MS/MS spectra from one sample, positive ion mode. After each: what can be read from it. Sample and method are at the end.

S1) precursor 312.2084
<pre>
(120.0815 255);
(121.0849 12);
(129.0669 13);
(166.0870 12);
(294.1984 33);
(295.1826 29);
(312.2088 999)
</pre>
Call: Tentative formulas, best first: C19H26N3O+ (score 0.89, explains 42%). If right, neutral C19H25N3O, [M+H]+. Under C19H26N3O+: fragments: 295.1826 C19H23N2O+, 294.1984 C19H24N3+, 120.0815 C8H10N+. Losses from the precursor: NH3 to 295.1826, H2O to 294.1984. It comes off at 6.9 min.

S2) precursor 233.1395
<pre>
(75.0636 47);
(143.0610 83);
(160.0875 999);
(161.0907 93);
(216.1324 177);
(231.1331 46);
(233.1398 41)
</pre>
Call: Small ions: 160.0875 C9H10N3+, 143.0610 C9H7N2+. It comes off at 7.7 min.

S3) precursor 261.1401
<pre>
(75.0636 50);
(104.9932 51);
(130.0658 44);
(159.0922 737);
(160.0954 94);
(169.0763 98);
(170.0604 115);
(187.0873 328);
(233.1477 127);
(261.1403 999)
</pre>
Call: Small ions: 130.0658 C9H8N+. It comes off at 7.7 min.

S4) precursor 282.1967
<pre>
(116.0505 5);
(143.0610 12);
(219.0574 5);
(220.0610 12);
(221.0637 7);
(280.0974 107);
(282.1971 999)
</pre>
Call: Small ions: 143.0610 C9H7N2+, 116.0505 C8H6N+. It comes off at 10.5 min.

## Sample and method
Organism: Homo sapiens
MS platform: Q Exactive
Material: cultured cells
Data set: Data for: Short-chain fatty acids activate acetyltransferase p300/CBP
